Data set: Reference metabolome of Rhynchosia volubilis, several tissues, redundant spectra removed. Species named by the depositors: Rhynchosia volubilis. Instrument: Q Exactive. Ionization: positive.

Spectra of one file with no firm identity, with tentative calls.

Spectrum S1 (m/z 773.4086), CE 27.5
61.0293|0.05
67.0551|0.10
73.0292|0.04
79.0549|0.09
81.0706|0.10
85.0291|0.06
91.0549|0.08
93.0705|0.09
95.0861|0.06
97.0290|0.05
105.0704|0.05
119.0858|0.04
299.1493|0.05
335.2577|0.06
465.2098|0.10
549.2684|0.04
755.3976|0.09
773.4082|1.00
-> Best ion formula, uncertain: C40H62NaO13+.
Ranked candidates for C40H62O13 [M+Na]+: C=C1CC2CCC(O)C=CC(O)C3OC4CCC(CC(=O)CC5C(CC6OC(CCC1O2)CC(C)C6=C)OC(CC(O)CO)C5OC)OC4C(O)C3O (18%); C=C1CC2CCC(=O)CC3OC4C(O)CC(CCC(O)CC(=O)CC5C(CC6OC(CCC1O2)CC(C)C6=C)OC(CC(O)CO)C5OC)OC4C3O (6%); something else (76%)
Peaks: 773.4082: C40H62NaO13+ precursor; 755.3976: C40H60NaO12+; 549.2684: C27H42NaO10+; 465.2098: C22H34NaO9+; 335.2577: C21H35O3+; 299.1493: C15H23O6+; 119.0858: C9H11+; 105.0704: C8H9+; 97.0290: C5H5O2+; 95.0861: C7H11+; 93.0705: C7H9+; 91.0549: C7H7+; 85.0291: C4H5O2+; 81.0706: C6H9+; 79.0549: C6H7+; 73.0292: C3H5O2+; 67.0551: C5H7+; 61.0293: C2H5O2+

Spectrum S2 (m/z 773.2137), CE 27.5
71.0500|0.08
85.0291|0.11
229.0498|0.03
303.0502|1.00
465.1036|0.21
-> Ion C33H41O21+, likely [M+H]+ of C33H40O21; structure open. Likely class: Flavonoids.
Ranked candidates for C33H40O21 [M+H]+: CC1OC(OC2C(Oc3c(-c4ccc(O)c(O)c4)oc4cc(OC5OC(CO)C(O)C(O)C5O)cc(O)c4c3=O)OC(CO)C(O)C2O)C(O)C(O)C1O (8%); CC1OC(OCC2OC(Oc3c(-c4ccc(O)cc4)oc4cc(O)c(OC5OC(CO)C(O)C(O)C5O)c(O)c4c3=O)C(O)C(O)C2O)C(O)C(O)C1O (4%); CC1OC(OCC2OC(Oc3cc(O)c4c(=O)c(OC5OC(CO)C(O)C(O)C5O)c(-c5ccc(O)c(O)c5)oc4c3)C(O)C(O)C2O)C(O)C(O)C1O (3%); something else (85%)
Peaks: 465.1036: C21H21O12+; 303.0502: C15H11O7+; 85.0291: C4H5O2+; 71.0500: C4H7O+

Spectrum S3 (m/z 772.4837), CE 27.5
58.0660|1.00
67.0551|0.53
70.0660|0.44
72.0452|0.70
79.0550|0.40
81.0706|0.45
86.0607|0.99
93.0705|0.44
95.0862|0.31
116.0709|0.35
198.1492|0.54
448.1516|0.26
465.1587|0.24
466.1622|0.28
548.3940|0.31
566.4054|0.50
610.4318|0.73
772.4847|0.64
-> Losses from the precursor: C6H10O5 to 610.4318. Low-mass fragments fit 116.0709 C5H10NO2+, 95.0862 C7H11+, 93.0705 C7H9+.

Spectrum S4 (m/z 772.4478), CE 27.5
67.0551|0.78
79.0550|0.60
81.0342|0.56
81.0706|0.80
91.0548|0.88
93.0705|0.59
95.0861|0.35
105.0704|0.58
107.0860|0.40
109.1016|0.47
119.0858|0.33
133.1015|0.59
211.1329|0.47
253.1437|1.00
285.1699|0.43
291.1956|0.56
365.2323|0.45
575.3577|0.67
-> Best ion formula, uncertain: C39H66NO14+.
Peaks: 575.3577: C33H51O8+; 365.2323: C21H33O5+; 291.1956: C18H27O3+; 285.1699: C15H25O5+; 253.1437: C14H21O4+; 211.1329: C12H19O3+; 133.1015: C10H13+; 119.0858: C9H11+; 109.1016: C8H13+; 107.0860: C8H11+; 105.0704: C8H9+; 95.0861: C7H11+; 93.0705: C7H9+; 91.0548: C7H7+; 81.0706: C6H9+; 81.0342: C5H5O+; 79.0550: C6H7+; 67.0551: C5H7+

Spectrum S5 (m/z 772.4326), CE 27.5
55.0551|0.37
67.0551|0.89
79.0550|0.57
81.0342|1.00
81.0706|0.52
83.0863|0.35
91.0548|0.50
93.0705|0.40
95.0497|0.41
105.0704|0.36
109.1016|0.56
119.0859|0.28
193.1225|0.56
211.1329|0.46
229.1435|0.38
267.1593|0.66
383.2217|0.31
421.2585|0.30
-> Low-mass fragments fit 119.0859 C9H11+, 109.1016 C8H13+, 105.0704 C8H9+, 95.0497 C6H7O+, 93.0705 C7H9+, 91.0548 C7H7+. Often a marker: 91.0548 (benzyl or tropylium); isomers are possible.

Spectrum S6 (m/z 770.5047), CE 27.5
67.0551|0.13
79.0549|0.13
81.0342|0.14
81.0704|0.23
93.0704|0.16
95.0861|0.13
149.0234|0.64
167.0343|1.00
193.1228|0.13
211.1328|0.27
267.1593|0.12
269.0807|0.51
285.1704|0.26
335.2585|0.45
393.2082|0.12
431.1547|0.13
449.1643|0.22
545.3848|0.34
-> Low-mass fragments fit 95.0861 C7H11+, 93.0704 C7H9+, 81.0704 C6H9+.

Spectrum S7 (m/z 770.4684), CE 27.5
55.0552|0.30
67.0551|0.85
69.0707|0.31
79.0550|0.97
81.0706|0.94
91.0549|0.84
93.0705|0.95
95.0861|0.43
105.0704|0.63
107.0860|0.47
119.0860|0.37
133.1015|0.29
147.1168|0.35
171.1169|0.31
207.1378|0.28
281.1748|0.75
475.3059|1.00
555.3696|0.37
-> Low-mass fragments fit 171.1169 C13H15+, 147.1168 C11H15+, 133.1015 C10H13+, 119.0860 C9H11+, 107.0860 C8H11+, 105.0704 C8H9+, 95.0861 C7H11+, 93.0705 C7H9+.

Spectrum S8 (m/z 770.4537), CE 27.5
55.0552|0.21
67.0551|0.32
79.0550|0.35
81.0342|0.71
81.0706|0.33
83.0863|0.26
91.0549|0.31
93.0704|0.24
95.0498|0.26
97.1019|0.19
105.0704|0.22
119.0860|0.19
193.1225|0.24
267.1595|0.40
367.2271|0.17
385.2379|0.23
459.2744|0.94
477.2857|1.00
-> Low-mass fragments fit 119.0860 C9H11+, 105.0704 C8H9+, 95.0498 C6H7O+, 93.0704 C7H9+.

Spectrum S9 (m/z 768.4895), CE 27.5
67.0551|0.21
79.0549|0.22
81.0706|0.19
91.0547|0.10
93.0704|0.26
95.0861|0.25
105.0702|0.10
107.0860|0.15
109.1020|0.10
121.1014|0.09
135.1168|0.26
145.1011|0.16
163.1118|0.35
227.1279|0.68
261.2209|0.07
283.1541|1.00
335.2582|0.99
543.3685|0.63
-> Low-mass fragments fit 163.1118 C11H15O+, 145.1011 C11H13+, 135.1168 C10H15+, 121.1014 C9H13+, 107.0860 C8H11+, 105.0702 C8H9+, 95.0861 C7H11+, 93.0704 C7H9+, 91.0547 C7H7+.

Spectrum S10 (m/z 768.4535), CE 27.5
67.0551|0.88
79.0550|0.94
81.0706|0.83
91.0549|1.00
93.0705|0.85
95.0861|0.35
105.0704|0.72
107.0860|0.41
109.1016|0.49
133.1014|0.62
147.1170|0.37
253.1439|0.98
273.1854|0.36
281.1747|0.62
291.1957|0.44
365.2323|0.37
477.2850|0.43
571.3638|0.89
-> Ion C40H66NO13+, likely [M+NH4]+ of C40H62O13; structure open.
Peaks: 571.3638: C34H51O7+; 477.2850: C27H41O7+; 365.2323: C21H33O5+; 291.1957: C18H27O3+; 281.1747: C16H25O4+; 273.1854: C18H25O2+; 253.1439: C14H21O4+; 147.1170: C11H15+; 133.1014: C10H13+; 109.1016: C8H13+; 107.0860: C8H11+; 105.0704: C8H9+; 95.0861: C7H11+; 93.0705: C7H9+; 91.0549: C7H7+; 81.0706: C6H9+; 79.0550: C6H7+; 67.0551: C5H7+

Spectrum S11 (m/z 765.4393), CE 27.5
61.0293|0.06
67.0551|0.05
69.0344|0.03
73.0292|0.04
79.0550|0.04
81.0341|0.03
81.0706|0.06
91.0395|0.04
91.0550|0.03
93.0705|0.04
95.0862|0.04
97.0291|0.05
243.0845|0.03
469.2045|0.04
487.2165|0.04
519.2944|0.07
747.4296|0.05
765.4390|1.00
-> Ion C39H66NaO13+, likely [M+Na]+ of C39H66O13; structure open.
Peaks: 765.4390: C39H66NaO13+ precursor; 747.4296: C39H64NaO12+; 519.2944: C27H44NaO8+; 487.2165: C21H36NaO11+; 469.2045: C21H34NaO10+; 243.0845: C9H16NaO6+; 97.0291: C5H5O2+; 95.0862: C7H11+; 93.0705: C7H9+; 91.0550: C7H7+; 91.0395: C3H7O3+; 81.0706: C6H9+; 81.0341: C5H5O+; 79.0550: C6H7+; 73.0292: C3H5O2+; 69.0344: C4H5O+; 67.0551: C5H7+; 61.0293: C2H5O2+

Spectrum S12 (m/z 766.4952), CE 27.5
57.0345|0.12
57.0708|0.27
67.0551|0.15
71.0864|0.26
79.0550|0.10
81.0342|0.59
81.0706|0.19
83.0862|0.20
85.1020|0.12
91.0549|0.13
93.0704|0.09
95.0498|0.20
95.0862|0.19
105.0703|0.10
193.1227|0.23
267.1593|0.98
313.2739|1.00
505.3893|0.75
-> Best ion formula, uncertain: C38H72NO14+.
Peaks: 313.2739: C19H37O3+; 267.1593: C15H23O4+; 193.1227: C12H17O2+; 105.0703: C8H9+; 95.0862: C7H11+; 95.0498: C6H7O+; 93.0704: C7H9+; 91.0549: C7H7+; 85.1020: C6H13+; 83.0862: C6H11+; 81.0706: C6H9+; 81.0342: C5H5O+; 79.0550: C6H7+; 71.0864: C5H11+; 67.0551: C5H7+; 57.0708: C4H9+; 57.0345: C3H5O+

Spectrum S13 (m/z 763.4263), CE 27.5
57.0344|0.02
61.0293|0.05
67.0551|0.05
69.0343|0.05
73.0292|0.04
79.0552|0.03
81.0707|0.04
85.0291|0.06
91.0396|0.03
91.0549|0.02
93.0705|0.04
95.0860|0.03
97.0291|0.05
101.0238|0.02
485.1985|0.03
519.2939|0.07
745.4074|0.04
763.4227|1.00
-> Low-mass fragments fit 101.0238 C4H5O3+, 95.0860 C7H11+, 93.0705 C7H9+, 91.0396 C3H7O3+.

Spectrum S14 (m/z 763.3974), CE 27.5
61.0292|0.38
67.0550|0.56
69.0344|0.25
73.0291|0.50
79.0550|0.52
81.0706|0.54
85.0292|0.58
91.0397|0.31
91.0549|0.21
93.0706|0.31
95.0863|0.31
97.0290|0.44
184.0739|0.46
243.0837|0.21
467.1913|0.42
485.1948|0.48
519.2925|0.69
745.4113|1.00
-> Low-mass fragments fit 97.0290 C5H5O2+.

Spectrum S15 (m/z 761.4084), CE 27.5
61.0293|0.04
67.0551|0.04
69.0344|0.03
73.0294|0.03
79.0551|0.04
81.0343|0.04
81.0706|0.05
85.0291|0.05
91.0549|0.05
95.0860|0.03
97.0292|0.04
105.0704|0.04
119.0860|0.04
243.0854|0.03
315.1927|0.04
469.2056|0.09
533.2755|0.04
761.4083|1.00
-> Best ion formula, uncertain: C39H62NaO13+.
Peaks: 761.4083: C39H62NaO13+ precursor; 533.2755: C29H41O9+; 469.2056: C21H34NaO10+; 315.1927: C18H28NaO3+; 119.0860: C9H11+; 105.0704: C8H9+; 97.0292: C5H5O2+; 95.0860: C7H11+; 91.0549: C7H7+; 85.0291: C4H5O2+; 81.0706: C6H9+; 81.0343: C5H5O+; 79.0551: C6H7+; 73.0294: C3H5O2+; 69.0344: C4H5O+; 67.0551: C5H7+; 61.0293: C2H5O2+
